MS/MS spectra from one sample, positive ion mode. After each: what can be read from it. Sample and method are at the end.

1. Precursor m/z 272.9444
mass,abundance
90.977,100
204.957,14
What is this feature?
Likely inorganic or metal-containing ion. Confidence 0.80. Elutes at 0.7 min.

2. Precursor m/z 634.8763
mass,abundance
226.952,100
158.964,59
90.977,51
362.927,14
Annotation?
Likely inorganic or metal-containing ion. Confidence 0.80. Elutes at 0.7 min.

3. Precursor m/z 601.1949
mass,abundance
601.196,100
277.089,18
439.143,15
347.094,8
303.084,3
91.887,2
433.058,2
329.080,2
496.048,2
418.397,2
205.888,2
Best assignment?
Tentatively OCC(O)COC1OC(CO)C(O)C(OC2OC(CO)C(OC3OC(CO)C(O)C(O)C3O)C(O)C2O)C1O or a related isomer (C21H38O18, [M+Na]+). Confidence 0.50. Elutes at 0.8 min.
Fragment ions: 277.089 C9H18NaO8+; 329.080 C21H13O4+; 439.143 C15H28NaO13+; 601.196 C21H38NaO18+ (precursor)

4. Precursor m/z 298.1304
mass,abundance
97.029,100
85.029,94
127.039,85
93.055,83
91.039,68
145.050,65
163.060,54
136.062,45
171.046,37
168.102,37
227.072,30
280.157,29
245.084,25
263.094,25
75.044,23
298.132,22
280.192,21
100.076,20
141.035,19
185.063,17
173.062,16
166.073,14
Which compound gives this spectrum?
Ion formula probably C11H24NO6S+. Confidence 0.60. Elutes at 0.8 min.
Fragment ions: 75.044 C3H7O2+; 85.029 C4H5O2+; 91.039 C3H7O3+; 93.055 C3H9O3+; 97.029 C5H5O2+; 127.039 C6H7O3+; 145.050 C6H9O4+; 163.060 C6H11O5+; 168.102 C9H14NO2+; 185.063 C9H13O2S+; 245.084 C11H17O4S+ (2 H2O + NH3 lost); 263.094 C11H19O5S+ (H2O + NH3 lost); 298.132 C11H24NO6S+ (precursor)

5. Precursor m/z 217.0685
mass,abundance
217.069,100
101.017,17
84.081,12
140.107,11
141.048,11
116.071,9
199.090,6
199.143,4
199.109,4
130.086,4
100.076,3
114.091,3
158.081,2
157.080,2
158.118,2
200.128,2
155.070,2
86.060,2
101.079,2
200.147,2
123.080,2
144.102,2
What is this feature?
Fragments with one fitting formula: 86.060 C4H8NO+. Formula: undetermined. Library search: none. Elutes at 0.8 min.

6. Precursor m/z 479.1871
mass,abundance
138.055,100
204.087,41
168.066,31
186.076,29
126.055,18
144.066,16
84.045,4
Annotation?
Likely (NAG)(NAM)-None, CC(=O)NC1C(OC2C(CO)OC(O)C(NC(C)=O)C2OC(C)C(=O)O)OC(CO)C(O)C1O or a close isomer (C19H32N2O13, [M+H-H2O]+). Class: Organooxygen compounds. Confidence 0.82. Elutes at 0.9 min.
Structure candidates, most likely first: 24% (NAG)(NAM)-None, CC(=O)NC1C(OC2C(CO)OC(O)C(NC(C)=O)C2OC(C)C(=O)O)OC(CO)C(O)C1O as [M+H-H2O]+; 7% (NAG)(anNAM)-None, CC(=O)NC1C(OC2C3COC(O3)C(NC(C)=O)C2OC(C)C(=O)O)OC(CO)C(O)C1O as [M+H]+; 7% beta-MurNAc-(1->4)-GlcpNAc, CC(=O)NC1C(O)OC(CO)C(OC2OC(CO)C(O)C(OC(C)C(=O)O)C2NC(C)=O)C1O as [M+H-H2O]+; 3% CC(=O)NC1C(OC(=O)C(C)OC2C(O)C(CO)OC(O)C2NC(C)=O)OC(CO)C(O)C1O as [M+H-H2O]+; 59% other
Fragment ions: 84.045 C4H6NO+; 126.055 C6H8NO2+; 138.055 C7H8NO2+; 144.066 C6H10NO3+; 168.066 C8H10NO3+; 186.076 C8H12NO4+; 204.087 C8H14NO5+

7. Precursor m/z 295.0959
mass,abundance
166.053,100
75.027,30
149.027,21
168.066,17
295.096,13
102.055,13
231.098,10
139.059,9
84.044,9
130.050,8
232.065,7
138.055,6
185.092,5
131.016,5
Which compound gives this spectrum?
[M+H]+ of C10H18N2O6S; best candidate, uncertain: gamma-Glutamyl-methionine sulfoxide, C[S+]([O-])CCC(NC(=O)CCC(N)C(=O)O)C(=O)O. Class: Carboxylic acids and derivatives. Confidence 0.52. Elutes at 0.9 min.
Structure candidates for C10H18N2O6S [M+H]+, most likely first: 52% gamma-Glutamyl-methionine sulfoxide, C[S+]([O-])CCC(NC(=O)CCC(N)C(=O)O)C(=O)O; 4% C[S+]([O-])CCC(NC(=O)C(N)CCC(=O)O)C(=O)O; 44% other
Fragment ions: 75.027 C3H7S+; 84.044 C4H6NO+; 102.055 C4H8NO2+; 130.050 C5H8NO3+; 131.016 C5H7O2S+; 138.055 C7H8NO2+; 149.027 C5H9O3S+; 166.053 C5H12NO3S+; 168.066 C8H10NO3+; 185.092 C8H13N2O3+; 231.098 C9H15N2O5+ (CH4OS lost); 232.065 C9H14NO4S+ (CH5NO2 lost); 295.096 C10H19N2O6S+ (precursor)

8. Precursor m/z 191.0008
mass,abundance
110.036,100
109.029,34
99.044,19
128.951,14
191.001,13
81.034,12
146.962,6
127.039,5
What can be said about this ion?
[M+H]+ of C6H6O5S; best candidate, uncertain: Dobesilic acid, O=S(=O)(O)c1cc(O)ccc1O. Confidence 0.51. Elutes at 0.9 min.
Structure candidates for C6H6O5S [M+H]+, most likely first: 51% Dobesilic acid, O=S(=O)(O)c1cc(O)ccc1O; 12% 3,5-dihydroxybenzenesulfonic acid, O=S(=O)(O)c1cc(O)cc(O)c1; 5% 3,4-dihydroxybenzenesulfonic acid, O=S(=O)(O)c1ccc(O)c(O)c1; 32% other
Fragment ions: 81.034 C5H5O+; 99.044 C5H7O2+ (CO3S lost); 109.029 C6H5O2+ (H2O3S lost); 110.036 C6H6O2+•; 127.039 C6H7O3+ (O2S lost); 191.001 C6H7O5S+ (precursor)

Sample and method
Acquired on: Q Exactive
Preparation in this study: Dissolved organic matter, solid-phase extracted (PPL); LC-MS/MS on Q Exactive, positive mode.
Method: Q Exactive, positive mode, MS2
Material: dissolved organic matter
Study: DOM Interlab-LCMS Lab1
Tags: DOM, Interlab compariso
